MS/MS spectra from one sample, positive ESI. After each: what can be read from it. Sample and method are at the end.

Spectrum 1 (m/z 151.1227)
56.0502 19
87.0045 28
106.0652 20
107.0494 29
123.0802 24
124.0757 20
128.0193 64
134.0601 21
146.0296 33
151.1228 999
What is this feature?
Tentative composition C9H15N2+. The call may need more than this one scan. The spectrum may be mixed. It comes off at 6.3 min. CE 30.

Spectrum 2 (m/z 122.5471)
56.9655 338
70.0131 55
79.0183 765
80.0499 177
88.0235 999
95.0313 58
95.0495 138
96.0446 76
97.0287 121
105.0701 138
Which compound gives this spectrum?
No confident match or formula. The spectrum may be mixed. It comes off at 6.3 min. CE 30.

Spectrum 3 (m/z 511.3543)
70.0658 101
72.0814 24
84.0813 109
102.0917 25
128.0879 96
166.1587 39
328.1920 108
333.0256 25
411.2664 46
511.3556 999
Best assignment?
Small ions: 102.0917 C5H12NO+, 84.0813 C5H10N+, 72.0814 C4H10N+, 70.0658 C4H8N+. Commonly read as 84.0813 (lysine or pipecolate immonium), 70.0658 (proline immonium), though other structures fit. It comes off at 6.4 min. CE 30.

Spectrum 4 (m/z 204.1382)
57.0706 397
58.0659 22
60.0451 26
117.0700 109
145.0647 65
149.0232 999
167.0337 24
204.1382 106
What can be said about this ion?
Small ions: 145.0647 C10H9O+, 117.0700 C9H9+. It comes off at 6.4 min. CE 30.

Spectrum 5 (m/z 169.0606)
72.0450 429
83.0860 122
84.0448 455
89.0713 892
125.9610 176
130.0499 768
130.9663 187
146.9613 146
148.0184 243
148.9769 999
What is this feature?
Tentative composition C7H9N2O3+. The spectrum may be mixed. It comes off at 6.4 min. CE 30.

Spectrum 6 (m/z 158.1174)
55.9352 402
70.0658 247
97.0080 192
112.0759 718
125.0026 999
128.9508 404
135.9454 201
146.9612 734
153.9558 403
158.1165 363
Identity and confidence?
Likely formula C8H15NO2 ([M+H]+, ion C8H16NO2+). Some main peaks are unassigned, so the spectrum may be mixed. The spectrum may be mixed. It comes off at 6.4 min. CE 30.

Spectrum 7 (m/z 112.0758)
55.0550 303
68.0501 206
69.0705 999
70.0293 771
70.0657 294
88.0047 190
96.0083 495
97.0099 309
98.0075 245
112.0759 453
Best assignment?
Likely formula C6H9NO ([M+H]+, ion C6H10NO+). (p = 0.85) The spectrum may be mixed. It comes off at 6.4 min. CE 30.
Assigned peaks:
- 112.0759 C6H10NO+ (precursor)
- 70.0657 C4H8N+ (loss of C2H2O)
- 70.0293 C3H4NO+ (loss of C3H6)
- 69.0705 C5H9+ (loss of HNCO)
- 68.0501 C4H6N+ (loss of C2H4O)
- 55.0550 C4H7+ (loss of C2H3NO)

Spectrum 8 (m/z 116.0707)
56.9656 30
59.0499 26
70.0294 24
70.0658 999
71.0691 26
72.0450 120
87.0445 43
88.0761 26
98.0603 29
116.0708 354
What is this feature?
Likely Proline, O=C(O)C1CCCN1 (C5H9NO2, [M+H]+). Class: Carboxylic acids and derivatives. (p = 0.81). It comes off at 6.4 min. CE 30.
Possible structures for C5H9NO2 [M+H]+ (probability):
- Proline, O=C(O)C1CCCN1 0.81
- other 0.19
Assigned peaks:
- 116.0708 C5H10NO2+ (precursor)
- 87.0445 C4H7O2+ (loss of CH3N)
- 72.0450 C3H6NO+ (loss of C2H4O)
- 70.0658 C4H8N+ pyrrolinium (proline/pyrrolidine immonium)

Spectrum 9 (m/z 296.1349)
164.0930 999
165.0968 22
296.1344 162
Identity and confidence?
[M+H]+ of C12H17N5O4; a weak lead is n6-ethyladenosine, CCNc1ncnc2c1ncn2C1OC(CO)C(O)C1O or something close to it. (p = 0.61). It comes off at 6.4 min. CE 30.
Possible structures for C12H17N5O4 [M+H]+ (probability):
- N6,N6-Dimethyladenosine, CN(C)c1ncnc2c1ncn2C1OC(CO)C(O)C1O 0.30
- n6-ethyladenosine, CCNc1ncnc2c1ncn2C1OC(CO)C(O)C1O 0.03
- other 0.67
Assigned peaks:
- 296.1344 C12H18N5O4+ (precursor)
- 164.0930 C7H10N5+

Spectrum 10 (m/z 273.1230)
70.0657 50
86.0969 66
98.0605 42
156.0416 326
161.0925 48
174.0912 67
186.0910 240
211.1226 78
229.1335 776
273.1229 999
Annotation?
Tentative composition C15H17N2O3+. (p = 0.81). It comes off at 6.5 min. CE 30.
Assigned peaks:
- 273.1229 C15H17N2O3+ (precursor)
- 229.1335 C14H17N2O+ (loss of CO2)
- 211.1226 C14H15N2+ (loss of CH2O3)
- 186.0910 C12H12NO+ (loss of C3H5NO2)
- 174.0912 C11H12NO+ (loss of C4H5NO2)
- 98.0605 C5H8NO+
- 86.0969 C5H12N+
- 70.0657 C4H8N+

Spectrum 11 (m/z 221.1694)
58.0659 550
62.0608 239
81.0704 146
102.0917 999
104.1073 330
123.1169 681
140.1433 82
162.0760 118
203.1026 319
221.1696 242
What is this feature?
Small ions: 104.1073 C5H14NO+, 102.0917 C5H12NO+. Commonly read as 104.1073 (choline), though other structures fit. It comes off at 6.5 min. CE 30.

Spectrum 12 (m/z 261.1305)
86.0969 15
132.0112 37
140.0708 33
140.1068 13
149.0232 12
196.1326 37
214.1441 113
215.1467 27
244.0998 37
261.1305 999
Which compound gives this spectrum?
Small ions: 140.1068 C8H14NO+, 140.0708 C7H10NO2+. It comes off at 6.5 min. CE 30.

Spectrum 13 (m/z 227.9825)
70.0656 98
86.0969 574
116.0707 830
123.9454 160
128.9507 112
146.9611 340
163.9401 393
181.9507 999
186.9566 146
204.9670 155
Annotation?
Reads as inorganic or metal-containing ion. (p = 0.80) The spectrum may be mixed. It comes off at 6.6 min. CE 30.

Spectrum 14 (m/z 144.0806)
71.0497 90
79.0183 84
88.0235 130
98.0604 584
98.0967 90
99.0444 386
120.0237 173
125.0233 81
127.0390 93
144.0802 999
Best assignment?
Tentative composition C10H10N+. May be an in-source fragment. It comes off at 6.7 min. CE 30.

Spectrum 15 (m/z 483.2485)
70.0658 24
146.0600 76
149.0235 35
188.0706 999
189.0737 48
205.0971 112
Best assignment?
Ranked ion formulas (unconfirmed): C27H35N2O6+ (87% of fragment height). The first would be C27H34N2O6 as [M+H]+. If C27H35N2O6+: peaks explained: 205.0971 C11H13N2O2+, 188.0706 C11H10NO2+, 146.0600 C9H8NO+. It comes off at 6.7 min. CE 30.

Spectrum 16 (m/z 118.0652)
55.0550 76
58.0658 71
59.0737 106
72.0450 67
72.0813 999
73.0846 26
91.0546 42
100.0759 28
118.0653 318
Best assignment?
Ion formula C8H8N+; adduct and structure open. The spectrum may be mixed. It comes off at 6.7 min. CE 30.

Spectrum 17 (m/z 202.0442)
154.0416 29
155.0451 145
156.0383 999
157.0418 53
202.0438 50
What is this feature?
Ion formula C9H11ClNO2+; adduct and structure open. What was isolated is the M+2 isotope of that ion. It comes off at 6.7 min. CE 30.

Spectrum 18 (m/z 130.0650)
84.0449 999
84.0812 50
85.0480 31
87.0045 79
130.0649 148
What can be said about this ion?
Tentative composition C9H8N+. May be an in-source fragment. Some main peaks are unassigned, so the spectrum may be mixed. The spectrum may be mixed. It comes off at 6.7 min. CE 30.

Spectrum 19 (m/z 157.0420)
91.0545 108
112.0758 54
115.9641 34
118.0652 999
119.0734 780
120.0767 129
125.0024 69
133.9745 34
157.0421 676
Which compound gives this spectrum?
Small ions: 91.0545 C7H7+. It comes off at 6.7 min. CE 30.

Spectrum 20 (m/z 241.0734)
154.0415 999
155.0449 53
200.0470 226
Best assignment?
Tentative composition C11H14ClN2O2+. (p = 0.56). It comes off at 6.7 min. CE 30.
Assigned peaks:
- 200.0470 C9H11ClNO2+ (loss of C2H3N)
- 154.0415 C8H9ClN+ (loss of C3H5NO2)

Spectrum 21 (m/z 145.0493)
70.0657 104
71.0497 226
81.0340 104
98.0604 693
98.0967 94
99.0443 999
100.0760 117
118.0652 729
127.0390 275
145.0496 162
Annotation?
Precursor loses H2O to 127.0390, CH2O2 to 99.0443, CH2O2 + H2O to 81.0340, C2H2O3 to 71.0497. Small ions: 127.0390 C6H7O3+, 99.0443 C5H7O2+, 81.0340 C5H5O+, 71.0497 C4H7O+. It comes off at 6.7 min. CE 30.

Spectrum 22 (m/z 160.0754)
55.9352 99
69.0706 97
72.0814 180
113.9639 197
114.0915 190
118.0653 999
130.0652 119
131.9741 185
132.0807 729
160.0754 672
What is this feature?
[M+H]+ of C10H9NO; best candidate, uncertain: Indole-3-acetaldehyde, O=CCc1c[nH]c2ccccc12. Class: Indoles and derivatives. (p = 0.55). It comes off at 6.8 min. CE 30.
Possible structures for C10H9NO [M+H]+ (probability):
- Indole-3-acetaldehyde, O=CCc1c[nH]c2ccccc12 0.55
- other 0.45
Assigned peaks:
- 160.0754 C10H10NO+ (precursor)
- 132.0807 C9H10N+ (loss of CO)
- 130.0652 C9H8N+ (loss of CH2O)
- 118.0653 C8H8N+ (loss of C2H2O)

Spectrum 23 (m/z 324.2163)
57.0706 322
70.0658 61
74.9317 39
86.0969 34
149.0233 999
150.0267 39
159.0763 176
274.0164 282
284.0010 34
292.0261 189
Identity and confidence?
Ion formula C18H30NO4+; adduct and structure open. This scan alone may not settle the call. (p = 0.96). It comes off at 6.8 min. CE 30.
Assigned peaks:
- 149.0233 C8H5O3+
- 57.0706 C4H9+

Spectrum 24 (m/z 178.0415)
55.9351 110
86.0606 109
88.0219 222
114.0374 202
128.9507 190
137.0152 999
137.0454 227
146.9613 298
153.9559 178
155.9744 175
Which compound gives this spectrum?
No annotation. It comes off at 6.8 min. CE 30.

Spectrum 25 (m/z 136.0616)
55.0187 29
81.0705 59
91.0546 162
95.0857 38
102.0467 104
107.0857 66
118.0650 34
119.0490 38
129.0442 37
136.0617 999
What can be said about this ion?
Tentative composition C5H6N5+. It comes off at 6.8 min. CE 30.

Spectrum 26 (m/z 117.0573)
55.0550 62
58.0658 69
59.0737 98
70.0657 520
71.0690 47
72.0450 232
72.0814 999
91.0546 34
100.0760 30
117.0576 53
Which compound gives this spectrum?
Not annotated. It comes off at 6.8 min. CE 30.

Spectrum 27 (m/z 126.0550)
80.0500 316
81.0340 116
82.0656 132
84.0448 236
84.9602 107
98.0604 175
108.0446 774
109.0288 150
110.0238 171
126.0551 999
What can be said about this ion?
Likely formula C6H7NO2 ([M+H]+, ion C6H8NO2+). (p = 0.79). It comes off at 6.8 min. CE 30.
Assigned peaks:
- 126.0551 C6H8NO2+ (precursor)
- 110.0238 C5H4NO2+ (loss of CH4)
- 109.0288 C6H5O2+ (loss of NH3)
- 108.0446 C6H6NO+ (loss of H2O)
- 98.0604 C5H8NO+ (loss of CO)
- 84.0448 C4H6NO+ (loss of C2H2O)
- 82.0656 C5H8N+ (loss of CO2)
- 81.0340 C5H5O+ (loss of CH3NO)
- 80.0500 C5H6N+ (loss of CH2O2)

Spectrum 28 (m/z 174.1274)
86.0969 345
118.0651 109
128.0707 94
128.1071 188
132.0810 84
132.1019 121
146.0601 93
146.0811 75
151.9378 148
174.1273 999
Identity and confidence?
Tentative composition C12H16N+. The spectrum may be mixed. It comes off at 6.8 min. CE 30.

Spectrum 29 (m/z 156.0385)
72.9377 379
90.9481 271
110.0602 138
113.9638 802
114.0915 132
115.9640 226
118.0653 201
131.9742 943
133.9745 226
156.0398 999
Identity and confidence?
No annotation. The spectrum may be mixed. It comes off at 6.9 min. CE 30.

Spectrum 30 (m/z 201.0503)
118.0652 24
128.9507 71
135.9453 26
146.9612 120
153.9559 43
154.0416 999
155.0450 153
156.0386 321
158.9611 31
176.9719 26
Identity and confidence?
Likely Fenclonine, NC(Cc1ccc(Cl)cc1)C(=O)O (C9H10ClNO2, [M+H]+). Class: Carboxylic acids and derivatives. What was isolated is the M+1 isotope of that ion. (p = 0.81). It comes off at 6.9 min. CE 30.

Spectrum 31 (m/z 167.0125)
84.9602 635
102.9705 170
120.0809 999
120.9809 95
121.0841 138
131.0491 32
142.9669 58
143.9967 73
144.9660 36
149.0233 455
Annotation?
Unassigned. The spectrum may be mixed. It comes off at 6.9 min. CE 30.

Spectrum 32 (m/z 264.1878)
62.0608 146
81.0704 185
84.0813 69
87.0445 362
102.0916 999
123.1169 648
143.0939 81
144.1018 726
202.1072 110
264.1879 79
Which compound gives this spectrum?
No confident match or formula. It comes off at 6.9 min. CE 30.

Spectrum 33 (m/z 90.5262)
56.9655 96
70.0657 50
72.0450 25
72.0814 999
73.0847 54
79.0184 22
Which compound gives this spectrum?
No confident match or formula. The spectrum may be mixed. It comes off at 6.9 min. CE 30.

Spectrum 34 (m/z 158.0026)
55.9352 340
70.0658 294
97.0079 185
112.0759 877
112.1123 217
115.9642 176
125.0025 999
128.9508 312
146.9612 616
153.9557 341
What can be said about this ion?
Likely iron adduct ion: FeC5H10O2+. (p = 0.97) The spectrum may be mixed. It comes off at 7.0 min. CE 30.

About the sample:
Species: Mus musculus
Acquired on: Thermo Q Exactive Orbitrap
Method: positive mode
Strain: C57BL/6
Time: day 21 after surgery
Treatment: unilateral ischemia-reperfusion (UIR)
Material: kidney
Sample: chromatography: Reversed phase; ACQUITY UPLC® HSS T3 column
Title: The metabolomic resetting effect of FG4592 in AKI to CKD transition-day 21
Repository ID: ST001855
